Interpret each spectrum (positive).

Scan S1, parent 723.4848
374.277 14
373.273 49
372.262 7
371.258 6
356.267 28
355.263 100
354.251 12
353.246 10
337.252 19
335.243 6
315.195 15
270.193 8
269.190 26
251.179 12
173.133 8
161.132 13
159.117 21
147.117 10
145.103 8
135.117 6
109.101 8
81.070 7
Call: Small ions: 173.133 C13H17+, 161.132 C12H17+, 159.117 C12H15+, 147.117 C11H15+, 135.117 C10H15+, 109.101 C8H13+, 81.070 C6H9+. No formula scored well. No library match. Eluted at 244 s.

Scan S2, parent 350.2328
333.204 3
316.198 19
315.195 68 C20H27O3+ (H2O + NH3 lost)
305.210 11 C19H29O3+ (CH3NO lost)
298.187 4
297.184 12 C20H25O2+ (2 H2O + NH3 lost)
287.200 4
279.174 4
270.193 25
269.189 100 C19H25O+ (CH7NO3 lost)
259.205 3
252.182 10
251.179 40 C19H23+ (CH9NO4 lost)
213.128 5
195.117 12
189.128 3
175.112 6 C12H15O+
149.133 3
135.117 4 C10H15+
126.022 5
125.096 3
95.086 4 C7H11+
Call: [M+NH4]+ of C20H28O4; a weak lead is CC(C)(O)c1ccc2c(c1)C(O)CC1C(C)(C(=O)O)CCCC21C or something close to it. Eluted at 245 s.
Possible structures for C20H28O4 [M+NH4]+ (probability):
CC(C)(O)c1ccc2c(c1)C(O)CC1C(C)(C(=O)O)CCCC21C, p=0.28
CC(CO)c1ccc2c(c1)C(O)CC1C(C)(C(=O)O)CCCC21C, p=0.12
1beta,7beta-Dihydroxydehydroabietic acid, CC(C)c1ccc2c(c1)C(O)CC1C(C)(C(=O)O)CCC(O)C21C, p=0.05
CC(C)(O)c1ccc2c(c1)CCC1C(C)(C(=O)O)CCC(O)C21C, p=0.03
CC(O)(CO)c1ccc2c(c1)CCC1C(C)(C(=O)O)CCCC21C, p=0.03
other, p=0.49

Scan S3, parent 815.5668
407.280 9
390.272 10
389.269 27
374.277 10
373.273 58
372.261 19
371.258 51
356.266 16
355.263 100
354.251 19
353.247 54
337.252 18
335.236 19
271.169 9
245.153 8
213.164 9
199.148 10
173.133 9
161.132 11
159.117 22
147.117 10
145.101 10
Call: Small ions: 173.133 C13H17+, 161.132 C12H17+, 159.117 C12H15+, 147.117 C11H15+, 145.101 C11H13+. No formula scored well. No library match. Eluted at 245 s.

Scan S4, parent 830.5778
424.306 9 C24H42NO5+
408.282 15
407.279 74 C24H39O5+
391.283 8 C24H39O4+
390.272 17
389.268 79 C24H37O4+
373.273 12 C24H37O3+
372.261 17
371.258 100 C24H35O3+
355.262 16 C24H35O2+
354.250 13
353.247 78 C24H33O2+
353.206 4
335.236 20 C24H31O+
325.252 7 C23H33O+
317.226 6 C24H29+
307.243 5 C23H31+
271.168 8 C18H23O2+
245.153 6 C16H21O2+
231.174 5 C16H23O+
227.143 5 C16H19O+
159.117 5 C12H15+
Call: Likely 3-Dehydrocholic acid, CC(CCC(=O)O)C1CCC2C3C(O)CC4CC(=O)CCC4(C)C3CC(O)C12C or a close isomer (C24H38O5, [2M+NH4]+). This ion alone may not settle the call. Eluted at 246 s.

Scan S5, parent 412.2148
377.211 53
359.200 20
355.263 29
270.193 24
269.189 100 C19H25O+
219.138 30 C14H19O2+
201.128 19 C14H17O+
197.096 16 C14H13O+
187.112 17 C13H15O+
183.120 13 C11H19S+
173.135 21 C10H21S+
171.080 68 C12H11O+
159.117 39 C12H15+
147.117 16 C11H15+
145.101 24 C11H13+
133.101 14 C10H13+
121.065 20 C8H9O+
119.086 14 C9H11+
109.101 24 C8H13+
107.087 15 C8H11+
95.086 22 C7H11+
81.070 29 C6H9+
Call: Tentative composition C21H34NO5S+. Eluted at 247 s.

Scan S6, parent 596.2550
480.278 15
464.271 7
463.271 33
462.267 100 C22H40NO9+
338.255 18
337.252 72 C24H33O+
320.245 11
319.241 34 C24H31+
227.183 11 C14H27S+
227.143 28 C16H19O+
213.167 10 C13H25S+
211.148 10 C16H19+
209.133 28 C16H17+
208.064 23 C7H14NO4S+
199.148 16 C15H19+
185.136 9 C11H21S+
159.119 13
157.104 6 C9H17S+
147.119 6
126.022 74 C2H8NO3S+
107.086 9 C8H11+
81.071 6 C6H9+
Call: [M+H]+ of C26H45NO10S2; a weak lead is 3-Sulfocholyltaurine, CC(CCC(=O)NCCS(=O)(=O)O)C1CCC2C3C(O)CC4CC(OS(=O)(=O)O)CCC4(C)C3CC(O)C12C or something close to it. Eluted at 247 s.
Possible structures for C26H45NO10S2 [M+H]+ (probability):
3-Sulfocholyltaurine, CC(CCC(=O)NCCS(=O)(=O)O)C1CCC2C3C(O)CC4CC(OS(=O)(=O)O)CCC4(C)C3CC(O)C12C, p=0.40
CC(CCC(=O)NCCS(=O)(=O)O)C1CCC2C3C(OS(=O)(=O)O)CC4CC(O)CCC4(C)C3CC(O)C12C, p=0.13
CC(CCC(=O)NCCS(=O)(=O)O)C1CCC2C3C(OS(=O)(=O)O)C(O)C4CC(O)CCC4(C)C3CCC12C, p=0.06
other, p=0.41

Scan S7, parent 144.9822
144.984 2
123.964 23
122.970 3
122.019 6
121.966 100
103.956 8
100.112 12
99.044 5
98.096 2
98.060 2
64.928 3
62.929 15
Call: Reads as inorganic or metal-containing ion. Eluted at 247 s.

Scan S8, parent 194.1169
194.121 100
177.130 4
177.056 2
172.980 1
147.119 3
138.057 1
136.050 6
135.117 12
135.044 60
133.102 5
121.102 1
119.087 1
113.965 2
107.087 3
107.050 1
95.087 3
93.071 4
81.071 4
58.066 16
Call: Losses from the precursor: C3H9N to 135.044. Tentative formulas, best first: C11H16NO2+ (score 0.68, explains 71%). Top candidate: [M+H]+ of C11H15NO2. If C11H16NO2+: fragment formulas: 135.117 C10H15+, 135.044 C8H7O2+, 133.102 C10H13+, 107.087 C8H11+, 95.087 C7H11+, 93.071 C7H9+, 81.071 C6H9+, 58.066 C3H8N+. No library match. Eluted at 249 s.

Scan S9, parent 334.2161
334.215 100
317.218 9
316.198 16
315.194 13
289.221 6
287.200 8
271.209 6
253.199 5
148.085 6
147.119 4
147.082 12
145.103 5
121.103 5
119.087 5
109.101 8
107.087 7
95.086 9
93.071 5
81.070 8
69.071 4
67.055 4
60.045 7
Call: Small ions: 109.101 C8H13+, 95.086 C7H11+, 93.071 C7H9+, 81.070 C6H9+, 69.071 C5H9+, 67.055 C5H7+, 60.045 C2H6NO+. No formula scored well. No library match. Eluted at 249 s.

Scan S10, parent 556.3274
520.310 22 C29H46NO5S+ (2 H2O lost)
503.302 41
502.299 100 C29H44NO4S+ (3 H2O lost)
378.287 23
377.284 66 C27H37O+
349.289 37 C26H37+
321.256 19
279.210 27 C21H27+
268.214 20
267.210 89 C20H27+
253.195 27 C19H25+
251.179 19 C19H23+
199.148 18 C15H19+
173.133 19 C13H17+
159.117 43 C12H15+
157.103 21
147.117 18 C11H15+
145.101 35 C11H13+
126.022 32 C2H8NO3S+
109.101 23 C8H13+
107.086 19 C8H11+
95.085 25 C7H11+
Call: Likely formula C29H49NO7S ([M+H]+, ion C29H50NO7S+). Eluted at 249 s.

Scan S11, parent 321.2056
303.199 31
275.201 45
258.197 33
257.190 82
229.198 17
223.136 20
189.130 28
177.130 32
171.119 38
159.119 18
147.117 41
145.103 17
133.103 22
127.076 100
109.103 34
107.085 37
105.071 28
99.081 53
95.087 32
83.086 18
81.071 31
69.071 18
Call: Losses from the precursor: CH2O2 to 275.201, CH2O2 + H2O to 257.190. Tentative formulas, best first: C19H29O4+ (score 0.90, explains 65%). Top candidate: [M+H]+ of C19H28O4. If C19H29O4+: assigned ions: 275.201 C18H27O2+, 257.190 C18H25O+, 147.117 C11H15+, 127.076 C7H11O2+, 107.085 C8H11+, 105.071 C8H9+, 99.081 C6H11O+, 95.087 C7H11+, 83.086 C6H11+, 81.071 C6H9+, 69.071 C5H9+. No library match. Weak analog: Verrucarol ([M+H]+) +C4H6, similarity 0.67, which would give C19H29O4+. Eluted at 252 s.

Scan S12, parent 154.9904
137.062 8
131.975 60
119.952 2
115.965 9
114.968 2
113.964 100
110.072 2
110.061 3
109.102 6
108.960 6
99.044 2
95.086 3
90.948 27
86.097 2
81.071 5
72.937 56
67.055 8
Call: Reads as inorganic or metal-containing ion. Eluted at 254 s.

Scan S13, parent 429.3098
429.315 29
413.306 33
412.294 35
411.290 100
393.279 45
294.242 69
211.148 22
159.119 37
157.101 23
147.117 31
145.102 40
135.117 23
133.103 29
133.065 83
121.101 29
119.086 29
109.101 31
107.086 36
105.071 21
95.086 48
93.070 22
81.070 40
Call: Small ions: 157.101 C12H13+, 147.117 C11H15+, 145.102 C11H13+, 135.117 C10H15+, 121.101 C9H13+, 119.086 C9H11+, 109.101 C8H13+, 107.086 C8H11+, 95.086 C7H11+, 93.070 C7H9+, 81.070 C6H9+. No formula scored well. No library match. Eluted at 255 s.

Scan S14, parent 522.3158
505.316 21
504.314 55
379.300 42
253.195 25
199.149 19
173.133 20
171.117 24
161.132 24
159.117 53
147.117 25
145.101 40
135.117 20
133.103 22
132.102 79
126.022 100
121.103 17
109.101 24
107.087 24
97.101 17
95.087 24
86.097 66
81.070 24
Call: Small ions: 173.133 C13H17+, 171.117 C13H15+, 161.132 C12H17+, 159.117 C12H15+, 147.117 C11H15+, 145.101 C11H13+, 135.117 C10H15+, 109.101 C8H13+, 97.101 C7H13+, 95.087 C7H11+, 86.097 C5H12N+, 81.070 C6H9+. Possible markers: 86.097 (leucine or isoleucine immonium). No formula scored well. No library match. Eluted at 255 s.

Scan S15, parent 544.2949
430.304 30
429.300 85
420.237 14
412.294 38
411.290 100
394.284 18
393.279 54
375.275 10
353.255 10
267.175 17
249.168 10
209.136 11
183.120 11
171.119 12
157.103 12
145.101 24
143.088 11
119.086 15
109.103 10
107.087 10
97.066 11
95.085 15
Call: Likely formula C27H42O8S ([M+NH4]+, ion C27H46NO8S+). Eluted at 255 s.

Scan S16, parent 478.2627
478.262 33 precursor
462.267 15
460.252 17 C26H38NO4S+ (H2O lost)
354.250 17
353.247 52 C24H33O2+
337.252 16 C24H33O+
336.240 12
335.237 46 C24H31O+
217.159 21 C15H21O+
211.148 12 C16H19+
209.132 11 C16H17+
208.064 23 C7H14NO4S+
199.148 16 C15H19+
177.128 13 C12H17O+
175.112 13 C12H15O+
159.117 18 C12H15+
157.101 15 C12H13+
147.117 12 C11H15+
126.022 100 C2H8NO3S+
107.086 12 C8H11+
97.065 13 C6H9O+
95.086 11 C7H11+
Call: Composition C26H40NO5S+; not identified further. Eluted at 256 s.
Possible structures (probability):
CC(CCC(=O)NCCS(=O)(=O)O)C1CCC2C3C=CC4CC(=O)CCC4(C)C3CC(O)C12C as [M+H-H2O]+ (in silico), p=0.07
CC(CCC(=O)NCCS(=O)(=O)O)C1CCC2=C3CCC4CC(=O)CCC4(C)C3C=CC21C as [M+H]+ (in silico), p=0.04
other, p=0.89

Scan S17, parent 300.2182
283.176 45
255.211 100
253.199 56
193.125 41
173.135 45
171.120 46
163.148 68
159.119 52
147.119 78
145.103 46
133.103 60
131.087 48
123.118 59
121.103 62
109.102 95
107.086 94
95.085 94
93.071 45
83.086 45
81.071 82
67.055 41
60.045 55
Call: Composition C16H30NO4+; not identified further. This scan alone may not settle the call. Eluted at 256 s.

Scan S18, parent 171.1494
171.149 100 precursor
150.014 42
148.977 14
132.005 7
130.968 5
126.093 2
122.019 28
100.113 5 C6H14N+ (C3H5NO lost)
99.004 2
89.071 95 C3H9N2O+ (C6H10 lost)
88.954 5
86.097 5 C5H12N+ (C4H7NO lost)
83.086 19 C6H11+ (C3H8N2O lost)
72.045 65 C3H6NO+ (C6H13N lost)
69.071 6 C5H9+
55.055 8 C4H7+
Call: Tentatively 3-Cyclohexyl-1,1-dimethylurea, CN(C)C(=O)NC1CCCCC1 (C9H18N2O, [M+H]+). Eluted at 257 s.
Possible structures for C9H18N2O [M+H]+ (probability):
3-Cyclohexyl-1,1-dimethylurea, CN(C)C(=O)NC1CCCCC1, p=0.62
other, p=0.38

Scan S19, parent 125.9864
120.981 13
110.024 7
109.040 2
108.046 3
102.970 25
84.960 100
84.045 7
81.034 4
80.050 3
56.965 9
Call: Likely calcium adduct ion: CaC3H4NO2+. Eluted at 257 s.

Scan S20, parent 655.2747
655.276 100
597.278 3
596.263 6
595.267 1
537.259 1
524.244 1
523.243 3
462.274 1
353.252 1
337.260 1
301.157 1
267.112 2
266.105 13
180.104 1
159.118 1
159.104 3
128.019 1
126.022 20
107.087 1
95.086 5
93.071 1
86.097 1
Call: Small ions: 95.086 C7H11+, 86.097 C5H12N+. No formula scored well. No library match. Eluted at 258 s.

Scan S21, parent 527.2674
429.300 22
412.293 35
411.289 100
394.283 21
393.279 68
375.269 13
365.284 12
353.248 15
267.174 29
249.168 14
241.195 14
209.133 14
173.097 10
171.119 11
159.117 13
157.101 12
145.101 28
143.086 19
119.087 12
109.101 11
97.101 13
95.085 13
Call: Likely formula C27H42O8S ([M+H]+, ion C27H43O8S+). Eluted at 258 s.

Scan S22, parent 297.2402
279.235 26
253.195 54
251.180 38
211.152 24
209.135 22
197.135 21
161.134 22
145.101 55 C11H13+
135.119 34
133.103 29
123.118 28
121.103 37
109.101 72 C8H13+
107.087 37
97.102 21 C7H13+
95.086 88 C7H11+
93.071 32 C7H9+
83.086 28 C6H11+
81.070 100 C6H9+
69.071 32 C5H9+
67.055 47 C5H7+
55.055 20 C4H7+
Call: Tentatively the lipid FA 18:1;O2 (C18H34O4, [M+H-H2O]+). Eluted at 259 s.

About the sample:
Sample origin: Mus musculus
Instrument: Q-Exactive
Study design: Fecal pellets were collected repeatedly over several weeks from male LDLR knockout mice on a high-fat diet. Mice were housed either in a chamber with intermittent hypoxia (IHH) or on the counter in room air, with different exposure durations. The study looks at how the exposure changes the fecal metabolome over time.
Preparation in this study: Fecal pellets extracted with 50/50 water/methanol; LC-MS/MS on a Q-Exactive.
Setting: In chamber
Latitude and longitude as deposited: 32.84 N, 117.26 W
Extract: 50/50 water/methanol
Medium: high-fat diet
Material: feces
Treatment: intermittent hypoxia (IHH)
Cage: 5
Dose: 6 weeks
Time: collection 2
Genotype: LDLR knockout
Dataset: Mouse Fecal Metabolites
Tags: Mouse, Fecal, Feces
Accession: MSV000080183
